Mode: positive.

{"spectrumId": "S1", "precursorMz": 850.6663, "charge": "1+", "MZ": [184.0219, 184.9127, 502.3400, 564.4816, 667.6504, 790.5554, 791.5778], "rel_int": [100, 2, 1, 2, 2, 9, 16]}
Best ion formula, uncertain: C50H93NO7P+. This scan alone may not settle the call. Some main peaks are unassigned, so the spectrum may be mixed. tR 1388 s.

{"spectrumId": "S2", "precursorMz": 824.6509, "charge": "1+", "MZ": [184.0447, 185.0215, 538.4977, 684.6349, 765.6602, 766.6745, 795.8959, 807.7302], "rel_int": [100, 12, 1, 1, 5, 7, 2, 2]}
Best ion formula, uncertain: C48H91NO7P+. This scan alone may not settle the call. tR 1383 s.

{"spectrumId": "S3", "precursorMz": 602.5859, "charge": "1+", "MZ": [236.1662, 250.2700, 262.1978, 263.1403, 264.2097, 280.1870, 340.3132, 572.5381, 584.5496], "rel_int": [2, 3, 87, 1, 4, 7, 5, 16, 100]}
The ion is C40H76NO2+. This scan alone may not settle the call. tR 1423 s.

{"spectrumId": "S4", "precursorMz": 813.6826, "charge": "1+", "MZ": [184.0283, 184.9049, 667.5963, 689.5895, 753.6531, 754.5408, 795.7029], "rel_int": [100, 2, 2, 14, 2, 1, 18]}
Best ion formula, uncertain: C47H94N2O6P+. This scan alone may not settle the call. Estimated probability 0.69. tR 1382 s.
Peaks: 184.0283: C8H9O3P+•

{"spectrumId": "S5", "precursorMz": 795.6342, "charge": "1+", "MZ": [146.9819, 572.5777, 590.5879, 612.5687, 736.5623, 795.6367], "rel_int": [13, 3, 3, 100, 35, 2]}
Ion C44H89N2NaO6P+, likely [M+Na]+ of C44H89N2O6P; structure open. Class: Sphingolipids. Estimated probability 0.76. tR 1365 s.
Peaks: 146.9819: C2H5NaO4P+; 736.5623: C41H80NNaO6P+; 795.6367: C44H89N2NaO6P+ (precursor)

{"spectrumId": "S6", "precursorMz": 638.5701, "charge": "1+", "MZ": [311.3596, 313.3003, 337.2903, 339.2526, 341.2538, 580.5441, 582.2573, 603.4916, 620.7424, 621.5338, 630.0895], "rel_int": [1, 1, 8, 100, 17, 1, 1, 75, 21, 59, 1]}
Best ion formula, uncertain: C39H76NO5+. This scan alone may not settle the call. tR 1409 s.

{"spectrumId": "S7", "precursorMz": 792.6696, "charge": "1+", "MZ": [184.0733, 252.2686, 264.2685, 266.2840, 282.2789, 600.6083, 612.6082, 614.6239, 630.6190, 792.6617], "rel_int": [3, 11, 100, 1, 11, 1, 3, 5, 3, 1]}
Probably HexCer 42:2;O2, C48H91NO8, as [M+H-H2O]+. Estimated probability 0.82. tR 1410 s.
Peaks: 252.2686: C17H34N+; 264.2685: C18H34N+; 282.2789: C18H36NO+; 614.6239: C42H80NO+; 792.6617: C48H90NO7+ (precursor)

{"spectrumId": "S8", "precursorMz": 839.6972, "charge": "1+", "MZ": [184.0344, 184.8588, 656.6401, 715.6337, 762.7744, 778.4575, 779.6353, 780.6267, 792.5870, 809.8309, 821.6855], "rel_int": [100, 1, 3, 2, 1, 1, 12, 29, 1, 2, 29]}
Best ion formula, uncertain: C49H96N2O6P+. This scan alone may not settle the call. Some main peaks are unassigned, so the spectrum may be mixed. tR 1405 s.

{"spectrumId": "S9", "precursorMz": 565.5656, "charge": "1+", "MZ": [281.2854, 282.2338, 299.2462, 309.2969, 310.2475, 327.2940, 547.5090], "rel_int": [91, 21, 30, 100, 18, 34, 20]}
The ion is C36H73N2O2+. This scan alone may not settle the call. Some main peaks are unassigned, so the spectrum may be mixed. tR 1370 s.

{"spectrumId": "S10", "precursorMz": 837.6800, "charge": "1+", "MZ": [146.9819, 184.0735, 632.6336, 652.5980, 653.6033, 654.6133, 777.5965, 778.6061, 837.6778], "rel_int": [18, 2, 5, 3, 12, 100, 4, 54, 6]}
Probably SM 42:1;O2, C47H95N2O6P, as [M+Na]+. Estimated probability 0.87. tR 1417 s.
Peaks: 146.9819: C2H5NaO4P+; 654.6133: C42H81NNaO2+; 778.6061: C44H86NNaO6P+; 837.6778: C47H95N2NaO6P+ (precursor)

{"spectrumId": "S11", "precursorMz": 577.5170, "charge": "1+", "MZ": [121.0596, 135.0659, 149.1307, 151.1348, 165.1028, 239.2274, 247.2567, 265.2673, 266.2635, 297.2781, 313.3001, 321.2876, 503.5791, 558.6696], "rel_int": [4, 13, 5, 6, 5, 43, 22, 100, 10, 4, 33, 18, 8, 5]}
The ion is C37H69O4+. This scan alone may not settle the call. Some main peaks are unassigned, so the spectrum may be mixed. tR 1402 s.

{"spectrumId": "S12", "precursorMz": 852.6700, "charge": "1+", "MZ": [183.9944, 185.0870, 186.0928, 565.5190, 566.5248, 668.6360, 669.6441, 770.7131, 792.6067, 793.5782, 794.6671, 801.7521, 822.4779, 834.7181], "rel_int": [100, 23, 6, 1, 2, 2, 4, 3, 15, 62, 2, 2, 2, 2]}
Best ion formula, uncertain: C50H93NO7P+. The selected precursor is its M+2 isotope peak. Estimated probability 0.52. tR 1384 s.

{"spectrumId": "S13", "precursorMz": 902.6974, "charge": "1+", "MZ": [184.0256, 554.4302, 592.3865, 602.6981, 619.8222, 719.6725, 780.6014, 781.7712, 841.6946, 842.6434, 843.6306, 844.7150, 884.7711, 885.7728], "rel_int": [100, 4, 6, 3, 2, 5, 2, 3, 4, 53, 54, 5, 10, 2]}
Best ion formula, uncertain: C54H97NO7P+. This scan alone may not settle the call. tR 1425 s.

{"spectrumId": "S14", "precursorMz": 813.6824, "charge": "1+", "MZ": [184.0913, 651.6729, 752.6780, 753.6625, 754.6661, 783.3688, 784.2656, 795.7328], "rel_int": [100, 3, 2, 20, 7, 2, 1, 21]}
The ion is C47H94N2O6P+. This scan alone may not settle the call. Some main peaks are unassigned, so the spectrum may be mixed. tR 1427 s.

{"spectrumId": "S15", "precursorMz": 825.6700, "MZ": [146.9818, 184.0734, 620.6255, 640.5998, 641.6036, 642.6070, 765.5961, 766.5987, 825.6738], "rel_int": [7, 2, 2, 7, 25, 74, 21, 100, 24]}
Best ion formula, uncertain: C46H93N2NaO6P+. The selected precursor is its M+2 isotope peak. tR 1428 s.

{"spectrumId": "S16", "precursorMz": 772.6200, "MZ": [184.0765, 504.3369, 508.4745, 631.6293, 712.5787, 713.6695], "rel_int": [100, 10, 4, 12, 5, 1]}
Probably PC O-36:2, C44H86NO7P, as [M+H]+. This scan alone may not settle the call. Estimated probability 0.84. tR 1368 s.
Peaks: 184.0765: C12H10NO+

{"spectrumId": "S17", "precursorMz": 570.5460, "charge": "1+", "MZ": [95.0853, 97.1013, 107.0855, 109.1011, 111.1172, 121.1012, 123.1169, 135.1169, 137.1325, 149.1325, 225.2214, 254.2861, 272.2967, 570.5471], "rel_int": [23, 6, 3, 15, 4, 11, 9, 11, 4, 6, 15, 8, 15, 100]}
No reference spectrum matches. No confident formula. Fragments with one fitting formula: 149.1325 C11H17+, 137.1325 C10H17+, 135.1169 C10H15+, 123.1169 C9H15+, 121.1012 C9H13+, 111.1172 C8H15+, 109.1011 C8H13+, 107.0855 C8H11+, 97.1013 C7H13+, 95.0853 C7H11+. tR 1360 s.

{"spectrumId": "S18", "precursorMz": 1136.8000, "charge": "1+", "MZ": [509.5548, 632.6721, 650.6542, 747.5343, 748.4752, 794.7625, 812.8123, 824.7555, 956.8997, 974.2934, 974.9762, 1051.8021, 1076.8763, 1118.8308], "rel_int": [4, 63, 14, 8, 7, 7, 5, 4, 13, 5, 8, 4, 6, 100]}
Best ion formula, uncertain: C60H114NO18+. This scan alone may not settle the call. Some main peaks are unassigned, so the spectrum may be mixed. tR 1426 s.

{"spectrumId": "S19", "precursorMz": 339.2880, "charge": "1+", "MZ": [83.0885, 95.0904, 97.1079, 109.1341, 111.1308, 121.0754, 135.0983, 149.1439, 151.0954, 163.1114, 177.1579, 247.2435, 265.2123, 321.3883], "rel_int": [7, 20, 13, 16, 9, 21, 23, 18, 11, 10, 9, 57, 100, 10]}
Best ion formula, uncertain: C21H39O3+. This scan alone may not settle the call. Some main peaks are unassigned, so the spectrum may be mixed. tR 1406 s.

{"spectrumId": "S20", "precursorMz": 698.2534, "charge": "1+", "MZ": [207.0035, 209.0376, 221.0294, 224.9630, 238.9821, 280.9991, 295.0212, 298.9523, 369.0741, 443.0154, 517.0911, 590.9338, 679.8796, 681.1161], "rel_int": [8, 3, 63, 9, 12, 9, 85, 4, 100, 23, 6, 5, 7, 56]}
Reads as siloxane background ion. This scan alone may not settle the call. Estimated probability 0.93. tR 1389 s.

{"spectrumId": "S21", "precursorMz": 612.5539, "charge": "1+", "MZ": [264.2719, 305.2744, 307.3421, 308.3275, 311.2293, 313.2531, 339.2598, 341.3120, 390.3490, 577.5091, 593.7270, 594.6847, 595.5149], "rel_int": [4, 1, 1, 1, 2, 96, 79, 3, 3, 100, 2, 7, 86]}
The ion is C37H74NO5+. tR 1402 s.

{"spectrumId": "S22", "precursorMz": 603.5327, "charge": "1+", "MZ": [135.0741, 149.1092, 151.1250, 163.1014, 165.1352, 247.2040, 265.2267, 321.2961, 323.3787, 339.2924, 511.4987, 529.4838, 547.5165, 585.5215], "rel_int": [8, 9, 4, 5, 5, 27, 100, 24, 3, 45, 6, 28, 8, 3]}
The ion is C39H71O4+. This scan alone may not settle the call. tR 1404 s.

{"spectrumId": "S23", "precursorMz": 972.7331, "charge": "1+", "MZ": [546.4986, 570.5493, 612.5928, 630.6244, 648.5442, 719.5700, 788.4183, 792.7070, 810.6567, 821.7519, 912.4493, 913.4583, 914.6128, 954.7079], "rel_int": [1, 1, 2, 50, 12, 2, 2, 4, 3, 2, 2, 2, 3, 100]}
Best ion formula, uncertain: C54H102NO13+. This scan alone may not settle the call. tR 1382 s.

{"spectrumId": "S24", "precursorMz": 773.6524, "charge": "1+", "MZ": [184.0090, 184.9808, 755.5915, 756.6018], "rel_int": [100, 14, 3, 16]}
Best ion formula, uncertain: C44H90N2O6P+. This scan alone may not settle the call. tR 1371 s.

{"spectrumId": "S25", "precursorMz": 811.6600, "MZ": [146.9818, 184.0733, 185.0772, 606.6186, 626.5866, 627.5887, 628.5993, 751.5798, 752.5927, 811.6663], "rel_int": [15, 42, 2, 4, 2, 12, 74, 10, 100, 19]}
Probably SM 40:0;O2, C45H93N2O6P, as [M+Na]+. Estimated probability 0.77. tR 1423 s.
Peaks: 146.9818: C2H5NaO4P+; 628.5993: C40H79NNaO2+; 752.5927: C42H84NNaO6P+; 811.6663: C45H93N2NaO6P+ (precursor)

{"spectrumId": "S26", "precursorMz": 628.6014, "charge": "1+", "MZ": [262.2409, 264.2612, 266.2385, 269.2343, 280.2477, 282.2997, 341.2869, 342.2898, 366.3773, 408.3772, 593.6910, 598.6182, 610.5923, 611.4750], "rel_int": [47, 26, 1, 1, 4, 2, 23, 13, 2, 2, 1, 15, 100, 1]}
The ion is C42H78NO2+. This scan alone may not settle the call. tR 1420 s.

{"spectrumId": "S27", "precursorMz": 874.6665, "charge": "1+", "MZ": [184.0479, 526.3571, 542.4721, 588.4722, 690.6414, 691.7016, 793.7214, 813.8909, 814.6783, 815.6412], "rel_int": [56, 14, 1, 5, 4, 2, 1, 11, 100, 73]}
Best ion formula, uncertain: C52H93NO7P+. This scan alone may not settle the call. tR 1379 s.

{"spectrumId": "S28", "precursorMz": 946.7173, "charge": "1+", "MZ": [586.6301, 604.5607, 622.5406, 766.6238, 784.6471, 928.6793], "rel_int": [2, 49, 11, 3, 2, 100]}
Best ion formula, uncertain: C52H100NO13+. This scan alone may not settle the call. tR 1385 s.

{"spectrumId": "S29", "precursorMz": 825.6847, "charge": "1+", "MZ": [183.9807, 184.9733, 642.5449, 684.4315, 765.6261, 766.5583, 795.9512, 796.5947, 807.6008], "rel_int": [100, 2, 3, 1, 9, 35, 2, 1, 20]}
Best ion formula, uncertain: C48H94N2O6P+. This scan alone may not settle the call. tR 1374 s.

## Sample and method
Species: Homo sapiens
Mass spectrometer: LTQ Velos ETD
Preparation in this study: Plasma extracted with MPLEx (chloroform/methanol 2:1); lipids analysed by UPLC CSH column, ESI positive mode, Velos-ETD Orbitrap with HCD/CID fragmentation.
Method: LC-MS/MS lipidomics, positive mode
Clinical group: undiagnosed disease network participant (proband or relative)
Material: blood plasma
Title: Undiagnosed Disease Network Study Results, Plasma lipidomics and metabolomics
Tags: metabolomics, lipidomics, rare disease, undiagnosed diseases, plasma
